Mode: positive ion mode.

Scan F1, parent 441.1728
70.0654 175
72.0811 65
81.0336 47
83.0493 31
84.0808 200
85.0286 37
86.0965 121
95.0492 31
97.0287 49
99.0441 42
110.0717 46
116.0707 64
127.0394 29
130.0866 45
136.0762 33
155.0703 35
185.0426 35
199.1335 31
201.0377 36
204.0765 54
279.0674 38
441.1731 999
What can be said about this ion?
Fragments with one fitting formula: 155.0703 C8H11O3+, 136.0762 C8H10NO+, 130.0866 C6H12NO2+, 127.0394 C6H7O3+, 116.0707 C5H10NO2+, 110.0717 C5H8N3+, 99.0441 C5H7O2+, 97.0287 C5H5O2+, 95.0492 C6H7O+, 86.0965 C5H12N+, 85.0286 C4H5O2+, 84.0808 C5H10N+, 83.0493 C5H7O+, 81.0336 C5H5O+, 72.0811 C4H10N+, 70.0654 C4H8N+. Often a marker: 136.0762 (tyrosine immonium), 110.0717 (histidine immonium), 86.0965 (leucine or isoleucine immonium); isomers are possible. Formula candidates: C17H25N6O8+ (score 0.18, explains 92%). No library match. Retention time: 2.3 min.

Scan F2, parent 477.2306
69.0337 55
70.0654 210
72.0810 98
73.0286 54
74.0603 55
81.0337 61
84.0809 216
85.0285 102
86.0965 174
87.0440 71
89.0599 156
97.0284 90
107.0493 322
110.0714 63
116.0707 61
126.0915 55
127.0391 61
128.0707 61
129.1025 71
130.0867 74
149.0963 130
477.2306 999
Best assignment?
Fragments with one fitting formula: 149.0963 C10H13O+, 130.0867 C6H12NO2+, 129.1025 C6H13N2O+, 128.0707 C6H10NO2+, 127.0391 C6H7O3+, 126.0915 C7H12NO+, 116.0707 C5H10NO2+, 110.0714 C5H8N3+, 107.0493 C7H7O+, 97.0284 C5H5O2+, 89.0599 C4H9O2+, 87.0440 C4H7O2+, 86.0965 C5H12N+, 85.0285 C4H5O2+, 84.0809 C5H10N+, 81.0337 C5H5O+, 74.0603 C3H8NO+, 73.0286 C3H5O2+, 72.0810 C4H10N+, 70.0654 C4H8N+, 69.0337 C4H5O+. Often a marker: 110.0714 (histidine immonium), 89.0599 (polyethylene glycol unit), 86.0965 (leucine or isoleucine immonium); isomers are possible. Formula candidates: C18H33N6O9+ (score 0.09, explains 100%). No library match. Retention time: 2.5 min.

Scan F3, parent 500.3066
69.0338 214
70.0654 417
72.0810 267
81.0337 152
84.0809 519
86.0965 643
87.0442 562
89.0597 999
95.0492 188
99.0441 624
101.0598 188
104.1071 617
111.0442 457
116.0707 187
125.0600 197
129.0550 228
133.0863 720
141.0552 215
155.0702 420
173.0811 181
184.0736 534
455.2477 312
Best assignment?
Formula candidates: C22H46NO11+ (score 0.86, explains 96%). Assuming C22H46NO11+: fragment formulas: 173.0811 C8H13O4+, 155.0702 C8H11O3+, 141.0552 C7H9O3+, 133.0863 C6H13O3+, 129.0550 C6H9O3+, 125.0600 C7H9O2+, 111.0442 C6H7O2+, 101.0598 C5H9O2+, 99.0441 C5H7O2+, 95.0492 C6H7O+, 89.0597 C4H9O2+, 87.0442 C4H7O2+, 81.0337 C5H5O+, 69.0338 C4H5O+. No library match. Retention time: 2.5 min.

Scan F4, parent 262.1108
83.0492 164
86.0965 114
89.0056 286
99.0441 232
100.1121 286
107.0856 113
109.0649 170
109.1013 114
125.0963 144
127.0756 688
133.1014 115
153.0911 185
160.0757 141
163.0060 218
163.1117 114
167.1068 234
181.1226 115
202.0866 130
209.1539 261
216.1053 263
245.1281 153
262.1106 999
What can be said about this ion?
C11H20NO4S+; most likely C11H19NO4S as [M+H]+. No structure assigned. Confidence 0.81. Retention time: 2.5 min.
Peak assignments: 262.1106: precursor | 216.1053: C10H18NO2S+ (CH2O2 lost) | 181.1226: C11H17O2+ (H3NO2S lost) | 167.1068: C10H15O2+ (CH5NO2S lost) | 163.1117: C11H15O+ (H5NO3S lost) | 163.0060: C5H7O4S+ (C6H13N lost) | 160.0757: C10H10NO+ (CH10O3S lost) | 153.0911: C9H13O2+ (C2H7NO2S lost) | 133.1014: C10H13+ (CH7NO4S lost) | 127.0756: C7H11O2+ (C4H9NO2S lost) | 125.0963: C8H13O+ (C3H7NO3S lost) | 109.1013: C8H13+ (C3H7NO4S lost) | 109.0649: C7H9O+ (C4H11NO3S lost) | 107.0856: C8H11+ (C3H9NO4S lost) | 100.1121: C6H14N+ (C5H6O4S lost) | 99.0441: C5H7O2+ (C6H13NO2S lost) | 89.0056: C3H5OS+ (C8H15NO3 lost) | 86.0965: C5H12N+ (C6H8O4S lost) | 83.0492: C5H7O+ (C6H13NO3S lost)

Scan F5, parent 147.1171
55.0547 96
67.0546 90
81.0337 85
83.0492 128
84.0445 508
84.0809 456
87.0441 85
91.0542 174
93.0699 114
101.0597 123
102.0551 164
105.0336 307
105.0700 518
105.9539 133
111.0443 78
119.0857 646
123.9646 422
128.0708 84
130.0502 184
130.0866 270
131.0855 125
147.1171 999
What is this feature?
Precursor loses C2H4 to 119.0857, C3H6 to 105.0700, C4H8 to 91.0542. Fragments with one fitting formula: 131.0855 C10H11+, 119.0857 C9H11+, 105.0700 C8H9+, 93.0699 C7H9+, 91.0542 C7H7+, 67.0546 C5H7+, 55.0547 C4H7+. Often a marker: 91.0542 (benzyl or tropylium); isomers are possible. Formula: undetermined. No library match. Retention time: 2.5 min.

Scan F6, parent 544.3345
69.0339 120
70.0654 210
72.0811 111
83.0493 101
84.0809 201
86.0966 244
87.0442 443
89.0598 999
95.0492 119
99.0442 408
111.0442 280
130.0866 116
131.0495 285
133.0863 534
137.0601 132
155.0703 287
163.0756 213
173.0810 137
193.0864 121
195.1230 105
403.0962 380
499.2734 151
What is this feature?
Ion formula probably C24H50NO12+. Confidence 0.75. Retention time: 2.6 min.
Peak assignments: 195.1230: C8H19O5+ | 193.0864: C11H13O3+ | 173.0810: C8H13O4+ | 163.0756: C10H11O2+ | 155.0703: C8H11O3+ | 137.0601: C8H9O2+ | 133.0863: C6H13O3+ | 131.0495: C9H7O+ | 111.0442: C6H7O2+ | 99.0442: C5H7O2+ | 95.0492: C6H7O+ | 89.0598: C4H9O2+ | 87.0442: C4H7O2+ | 83.0493: C5H7O+ | 69.0339: C4H5O+

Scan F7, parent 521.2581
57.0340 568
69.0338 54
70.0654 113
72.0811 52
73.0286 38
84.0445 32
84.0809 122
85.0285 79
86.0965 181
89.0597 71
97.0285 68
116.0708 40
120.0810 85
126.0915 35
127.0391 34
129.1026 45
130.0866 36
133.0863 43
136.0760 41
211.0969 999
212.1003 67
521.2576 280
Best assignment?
Fragments with one fitting formula: 120.0810 C8H10N+, 97.0285 C5H5O2+, 89.0597 C4H9O2+, 86.0965 C5H12N+, 85.0285 C4H5O2+, 84.0809 C5H10N+, 72.0811 C4H10N+, 70.0654 C4H8N+, 69.0338 C4H5O+, 57.0340 C3H5O+. Often a marker: 86.0965 (leucine or isoleucine immonium); isomers are possible. Formula: undetermined. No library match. Retention time: 2.6 min.

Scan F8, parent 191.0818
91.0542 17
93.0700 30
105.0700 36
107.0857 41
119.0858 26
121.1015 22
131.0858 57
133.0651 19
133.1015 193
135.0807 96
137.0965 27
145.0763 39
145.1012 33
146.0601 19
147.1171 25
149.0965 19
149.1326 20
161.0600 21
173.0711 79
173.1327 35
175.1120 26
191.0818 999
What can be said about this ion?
The ion is C10H11N2O2+. Possibly formed in the source. Retention time: 2.8 min.

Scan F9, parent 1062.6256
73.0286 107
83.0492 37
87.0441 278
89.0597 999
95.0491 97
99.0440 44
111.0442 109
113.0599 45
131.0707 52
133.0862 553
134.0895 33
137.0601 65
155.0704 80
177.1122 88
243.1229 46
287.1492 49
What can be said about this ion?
Fragments with one fitting formula: 155.0704 C8H11O3+, 137.0601 C8H9O2+, 133.0862 C6H13O3+, 131.0707 C6H11O3+, 111.0442 C6H7O2+, 95.0491 C6H7O+, 89.0597 C4H9O2+, 87.0441 C4H7O2+, 73.0286 C3H5O2+. Often a marker: 133.0862 (polyethylene glycol unit), 89.0597 (polyethylene glycol unit); isomers are possible. Formula: undetermined. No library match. Retention time: 3.0 min.

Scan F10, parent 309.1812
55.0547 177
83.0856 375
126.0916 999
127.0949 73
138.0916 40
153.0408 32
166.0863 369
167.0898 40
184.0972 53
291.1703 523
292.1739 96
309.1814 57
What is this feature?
Ion formula probably C16H25N2O4+. This scan alone may not settle the call. Confidence 0.78. Retention time: 3.0 min.
Peak assignments: 309.1814: precursor | 291.1703: C16H23N2O3+ (H2O lost) | 184.0972: C9H14NO3+ (C7H11NO lost) | 166.0863: C9H12NO2+ (C7H13NO2 lost) | 138.0916: C8H12NO+ (C8H13NO3 lost) | 126.0916: C7H12NO+ (C9H13NO3 lost) | 83.0856: C6H11+ | 55.0547: C4H7+

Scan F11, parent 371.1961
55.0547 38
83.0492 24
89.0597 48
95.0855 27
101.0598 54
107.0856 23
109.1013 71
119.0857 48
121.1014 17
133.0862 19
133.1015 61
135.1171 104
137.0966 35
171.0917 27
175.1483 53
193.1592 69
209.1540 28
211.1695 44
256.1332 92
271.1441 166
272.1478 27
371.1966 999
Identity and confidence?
Fragments with one fitting formula: 171.0917 C11H11N2+, 137.0966 C9H13O+, 135.1171 C10H15+, 133.1015 C10H13+, 133.0862 C6H13O3+, 121.1014 C9H13+, 119.0857 C9H11+, 109.1013 C8H13+, 107.0856 C8H11+, 101.0598 C5H9O2+, 95.0855 C7H11+, 89.0597 C4H9O2+, 83.0492 C5H7O+, 55.0547 C4H7+. Often a marker: 89.0597 (polyethylene glycol unit); isomers are possible. Formula: undetermined. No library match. Retention time: 3.0 min.

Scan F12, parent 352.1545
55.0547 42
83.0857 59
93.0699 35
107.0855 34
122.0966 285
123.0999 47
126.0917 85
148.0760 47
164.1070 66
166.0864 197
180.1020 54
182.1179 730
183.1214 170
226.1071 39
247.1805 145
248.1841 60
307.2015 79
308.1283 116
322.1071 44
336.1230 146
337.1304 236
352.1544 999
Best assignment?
Ion formula probably C21H22NO4+. Confidence 0.62. Retention time: 3.4 min.
Peak assignments: 352.1544: precursor | 337.1304: C20H19NO4+• | 336.1230: C20H18NO4+ (CH4 lost) | 322.1071: C19H16NO4+ (C2H6 lost) | 308.1283: C19H18NO3+ (C2H4O lost) | 226.1071: C11H16NO4+ (C10H6 lost) | 182.1179: C10H16NO2+ (C11H6O2 lost) | 180.1020: C10H14NO2+ (C11H8O2 lost) | 166.0864: C9H12NO2+ (C12H10O2 lost) | 164.1070: C10H14NO+ (C11H8O3 lost) | 148.0760: C9H10NO+ | 126.0917: C7H12NO+ | 122.0966: C8H12N+ | 107.0855: C8H11+ | 93.0699: C7H9+ | 83.0857: C6H11+ | 55.0547: C4H7+

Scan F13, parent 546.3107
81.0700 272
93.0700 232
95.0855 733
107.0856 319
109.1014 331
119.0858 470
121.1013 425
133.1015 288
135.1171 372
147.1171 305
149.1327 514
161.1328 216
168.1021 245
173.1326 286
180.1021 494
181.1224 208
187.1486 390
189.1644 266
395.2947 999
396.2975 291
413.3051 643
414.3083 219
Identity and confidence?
Fragments with one fitting formula: 173.1326 C13H17+, 168.1021 C9H14NO2+, 161.1328 C12H17+, 149.1327 C11H17+, 147.1171 C11H15+, 135.1171 C10H15+, 133.1015 C10H13+, 121.1013 C9H13+, 119.0858 C9H11+, 109.1014 C8H13+, 107.0856 C8H11+, 95.0855 C7H11+, 93.0700 C7H9+, 81.0700 C6H9+. Formula: undetermined. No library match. Retention time: 3.5 min.

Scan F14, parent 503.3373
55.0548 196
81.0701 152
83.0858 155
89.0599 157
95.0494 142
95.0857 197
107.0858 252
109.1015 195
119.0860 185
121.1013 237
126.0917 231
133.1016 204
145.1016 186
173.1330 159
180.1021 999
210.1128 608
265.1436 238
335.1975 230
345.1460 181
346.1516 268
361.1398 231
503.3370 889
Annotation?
Fragments with one fitting formula: 173.1330 C13H17+, 145.1016 C11H13+, 133.1016 C10H13+, 126.0917 C7H12NO+, 121.1013 C9H13+, 119.0860 C9H11+, 109.1015 C8H13+, 107.0858 C8H11+, 95.0857 C7H11+, 95.0494 C6H7O+, 89.0599 C4H9O2+, 83.0858 C6H11+, 81.0701 C6H9+, 55.0548 C4H7+. Often a marker: 89.0599 (polyethylene glycol unit); isomers are possible. Formula: undetermined. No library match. Retention time: 3.5 min.

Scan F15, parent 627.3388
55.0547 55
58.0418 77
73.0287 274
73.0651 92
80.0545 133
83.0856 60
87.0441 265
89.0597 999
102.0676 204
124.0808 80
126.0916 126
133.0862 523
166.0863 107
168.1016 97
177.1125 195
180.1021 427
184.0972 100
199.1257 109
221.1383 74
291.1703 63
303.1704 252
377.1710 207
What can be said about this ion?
C33H47N4O8+; most likely C33H46N4O8 as [M+H]+. No structure assigned. Class: Tetrapyrroles and derivatives. This scan alone may not settle the call. Confidence 0.87. Retention time: 3.6 min.
Peak assignments: 377.1710: C19H25N2O6+ | 303.1704: C17H23N2O3+ | 291.1703: C16H23N2O3+ | 184.0972: C9H14NO3+ | 180.1021: C10H14NO2+ | 168.1016: C9H14NO2+ | 166.0863: C9H12NO2+ | 126.0916: C7H12NO+ | 87.0441: C4H7O2+ | 83.0856: C6H11+ | 73.0651: C4H9O+ | 73.0287: C3H5O2+ | 55.0547: C4H7+

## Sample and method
Species: Homo sapiens
Mass spectrometer: Q Exactive
Study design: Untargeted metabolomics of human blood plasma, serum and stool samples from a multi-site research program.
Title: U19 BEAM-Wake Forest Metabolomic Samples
